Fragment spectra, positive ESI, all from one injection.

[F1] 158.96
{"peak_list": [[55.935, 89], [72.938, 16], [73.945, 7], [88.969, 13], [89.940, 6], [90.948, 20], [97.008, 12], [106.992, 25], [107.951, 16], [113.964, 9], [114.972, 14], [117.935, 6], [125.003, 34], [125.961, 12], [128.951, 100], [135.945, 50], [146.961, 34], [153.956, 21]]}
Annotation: Likely inorganic or metal-containing ion. RT 63 s.

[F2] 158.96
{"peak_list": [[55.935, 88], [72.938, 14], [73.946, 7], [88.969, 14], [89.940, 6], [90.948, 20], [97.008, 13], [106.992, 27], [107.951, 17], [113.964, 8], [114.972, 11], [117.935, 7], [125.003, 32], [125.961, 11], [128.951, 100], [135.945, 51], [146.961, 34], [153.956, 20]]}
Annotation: Likely inorganic or metal-containing ion. RT 67 s.

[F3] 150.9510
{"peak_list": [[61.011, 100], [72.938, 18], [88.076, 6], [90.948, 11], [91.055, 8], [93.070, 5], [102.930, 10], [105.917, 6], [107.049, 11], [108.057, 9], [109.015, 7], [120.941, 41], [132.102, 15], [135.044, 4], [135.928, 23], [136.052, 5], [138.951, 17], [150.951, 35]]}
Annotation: Likely inorganic or metal-containing ion. This scan alone may not settle the call. RT 69 s.

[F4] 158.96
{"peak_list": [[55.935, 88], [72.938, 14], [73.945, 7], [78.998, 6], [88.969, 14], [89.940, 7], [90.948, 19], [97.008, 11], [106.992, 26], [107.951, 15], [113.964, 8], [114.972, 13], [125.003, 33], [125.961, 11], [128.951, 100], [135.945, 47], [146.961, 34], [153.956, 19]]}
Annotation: Likely inorganic or metal-containing ion. RT 71 s.

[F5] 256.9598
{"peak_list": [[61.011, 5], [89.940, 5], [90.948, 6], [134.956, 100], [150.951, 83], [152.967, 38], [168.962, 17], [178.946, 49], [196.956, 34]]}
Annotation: Likely inorganic or metal-containing ion. RT 68 s.

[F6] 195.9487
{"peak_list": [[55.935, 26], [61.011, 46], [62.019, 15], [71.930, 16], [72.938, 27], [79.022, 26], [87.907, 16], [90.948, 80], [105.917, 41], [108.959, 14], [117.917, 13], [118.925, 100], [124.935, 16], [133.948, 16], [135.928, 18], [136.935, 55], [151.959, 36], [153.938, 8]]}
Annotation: Likely inorganic or metal-containing ion. RT 72 s.

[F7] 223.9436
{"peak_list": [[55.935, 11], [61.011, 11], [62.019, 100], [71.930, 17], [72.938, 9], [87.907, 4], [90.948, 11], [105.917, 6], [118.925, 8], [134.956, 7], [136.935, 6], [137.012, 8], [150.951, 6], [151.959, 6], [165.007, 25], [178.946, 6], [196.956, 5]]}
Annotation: Likely inorganic or metal-containing ion. RT 67 s.

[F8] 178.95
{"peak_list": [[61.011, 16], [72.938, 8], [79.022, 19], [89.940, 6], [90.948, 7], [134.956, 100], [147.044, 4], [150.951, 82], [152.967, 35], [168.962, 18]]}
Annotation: Likely inorganic or metal-containing ion. RT 64 s.

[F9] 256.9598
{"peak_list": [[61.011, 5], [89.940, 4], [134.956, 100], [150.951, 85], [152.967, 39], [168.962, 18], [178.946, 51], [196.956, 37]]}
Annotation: Likely inorganic or metal-containing ion. RT 72 s.

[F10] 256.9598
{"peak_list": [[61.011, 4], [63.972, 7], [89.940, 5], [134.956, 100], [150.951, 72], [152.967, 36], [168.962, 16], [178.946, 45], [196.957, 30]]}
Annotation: Likely inorganic or metal-containing ion. RT 65 s.

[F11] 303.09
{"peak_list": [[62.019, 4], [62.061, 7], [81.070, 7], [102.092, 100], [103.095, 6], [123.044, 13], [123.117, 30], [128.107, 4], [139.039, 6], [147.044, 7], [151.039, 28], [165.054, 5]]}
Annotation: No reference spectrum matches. Formula: undetermined. Low-mass fragments fit 139.039 C7H7O3+, 123.117 C9H15+, 123.044 C7H7O2+, 102.092 C5H12NO+, 81.070 C6H9+, 62.061 C2H8NO+. RT 62 s.

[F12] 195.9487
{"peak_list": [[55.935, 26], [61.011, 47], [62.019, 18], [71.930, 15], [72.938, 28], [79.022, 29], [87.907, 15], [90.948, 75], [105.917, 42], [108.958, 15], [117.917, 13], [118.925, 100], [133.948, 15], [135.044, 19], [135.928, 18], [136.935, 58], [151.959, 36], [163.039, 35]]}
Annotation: Likely inorganic or metal-containing ion. RT 65 s.

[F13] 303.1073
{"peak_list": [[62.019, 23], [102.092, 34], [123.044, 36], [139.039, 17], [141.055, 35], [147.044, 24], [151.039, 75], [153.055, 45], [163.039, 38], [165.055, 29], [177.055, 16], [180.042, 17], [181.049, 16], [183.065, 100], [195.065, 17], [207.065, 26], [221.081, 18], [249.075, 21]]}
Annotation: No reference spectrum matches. Formula: undetermined. Low-mass fragments fit 153.055 C8H9O3+, 141.055 C7H9O3+, 139.039 C7H7O3+, 123.044 C7H7O2+, 102.092 C5H12NO+. RT 67 s.

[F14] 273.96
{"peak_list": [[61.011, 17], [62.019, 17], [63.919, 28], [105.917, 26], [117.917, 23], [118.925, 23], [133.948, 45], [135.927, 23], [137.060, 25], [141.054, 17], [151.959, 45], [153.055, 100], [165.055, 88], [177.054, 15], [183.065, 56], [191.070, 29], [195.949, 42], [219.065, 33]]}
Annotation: Likely inorganic or metal-containing ion. This scan alone may not settle the call. RT 65 s.

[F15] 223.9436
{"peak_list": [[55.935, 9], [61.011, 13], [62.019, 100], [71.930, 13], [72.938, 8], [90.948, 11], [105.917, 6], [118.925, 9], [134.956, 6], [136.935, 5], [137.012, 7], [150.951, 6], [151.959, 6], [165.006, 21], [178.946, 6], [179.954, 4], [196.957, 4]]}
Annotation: Likely inorganic or metal-containing ion. RT 62 s.

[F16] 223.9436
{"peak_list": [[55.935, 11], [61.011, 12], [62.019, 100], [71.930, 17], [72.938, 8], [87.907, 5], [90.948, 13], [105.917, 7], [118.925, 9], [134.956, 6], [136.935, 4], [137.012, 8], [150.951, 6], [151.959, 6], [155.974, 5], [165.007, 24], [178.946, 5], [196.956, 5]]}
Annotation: Likely inorganic or metal-containing ion. RT 71 s.

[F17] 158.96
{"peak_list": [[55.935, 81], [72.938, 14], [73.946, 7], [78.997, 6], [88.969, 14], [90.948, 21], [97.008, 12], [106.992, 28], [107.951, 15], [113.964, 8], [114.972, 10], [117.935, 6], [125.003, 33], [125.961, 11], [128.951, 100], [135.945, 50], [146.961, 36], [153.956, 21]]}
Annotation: Likely inorganic or metal-containing ion. RT 74 s.

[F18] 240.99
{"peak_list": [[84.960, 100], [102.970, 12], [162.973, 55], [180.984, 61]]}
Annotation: Likely inorganic or metal-containing ion. RT 69 s.

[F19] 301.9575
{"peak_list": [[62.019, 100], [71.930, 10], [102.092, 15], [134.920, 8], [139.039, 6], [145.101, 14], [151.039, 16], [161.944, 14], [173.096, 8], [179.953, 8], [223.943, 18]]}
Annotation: Likely inorganic or metal-containing ion. This scan alone may not settle the call. RT 67 s.

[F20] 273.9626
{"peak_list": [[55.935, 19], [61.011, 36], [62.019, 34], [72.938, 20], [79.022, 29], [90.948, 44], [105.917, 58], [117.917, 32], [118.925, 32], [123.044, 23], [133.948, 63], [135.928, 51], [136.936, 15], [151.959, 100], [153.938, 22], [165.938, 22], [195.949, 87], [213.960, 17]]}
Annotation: Likely inorganic or metal-containing ion. RT 69 s.

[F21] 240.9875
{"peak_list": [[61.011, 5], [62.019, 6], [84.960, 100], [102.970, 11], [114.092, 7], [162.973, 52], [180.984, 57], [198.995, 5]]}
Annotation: Likely inorganic or metal-containing ion. RT 63 s.

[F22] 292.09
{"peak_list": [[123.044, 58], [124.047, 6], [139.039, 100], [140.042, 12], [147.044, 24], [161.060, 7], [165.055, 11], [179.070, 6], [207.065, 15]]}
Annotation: [M+H]+ of C15H14O6, probably epicatechin, Oc1cc(O)c2c(c1)OC(c1ccc(O)c(O)c1)C(O)C2. The selected precursor is its M+1 isotope peak. RT 68 s.

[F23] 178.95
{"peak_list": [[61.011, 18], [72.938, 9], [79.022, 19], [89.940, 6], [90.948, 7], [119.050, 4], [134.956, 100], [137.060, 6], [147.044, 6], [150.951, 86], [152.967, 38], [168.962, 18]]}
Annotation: Likely inorganic or metal-containing ion. RT 68 s.

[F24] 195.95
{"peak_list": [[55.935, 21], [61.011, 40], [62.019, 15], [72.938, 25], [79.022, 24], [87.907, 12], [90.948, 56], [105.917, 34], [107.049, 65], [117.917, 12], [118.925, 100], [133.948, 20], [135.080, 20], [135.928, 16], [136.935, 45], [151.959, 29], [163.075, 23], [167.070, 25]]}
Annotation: Probably not a sample metabolite as such: iron adduct ion, FeC4H4N4S+. RT 69 s.

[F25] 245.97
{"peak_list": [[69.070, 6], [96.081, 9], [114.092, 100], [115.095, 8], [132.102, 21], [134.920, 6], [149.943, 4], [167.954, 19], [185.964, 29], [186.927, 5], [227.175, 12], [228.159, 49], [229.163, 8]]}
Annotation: Likely inorganic or metal-containing ion. This scan alone may not settle the call. RT 63 s.

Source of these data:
Organism or sample type: Euphorbiaceae
MS platform: Q-Exactive Plus
Preparation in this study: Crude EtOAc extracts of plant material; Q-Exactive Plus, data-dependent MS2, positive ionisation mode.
Setting: New Caledonia
Extract: ethyl acetate
Material: plant crude extract
Method: Q-Exactive Plus, ddMS2, positive mode
Study: New Caledonian Euphorbiaceae part1
Keywords: euphorbiaceae, new-caledonia
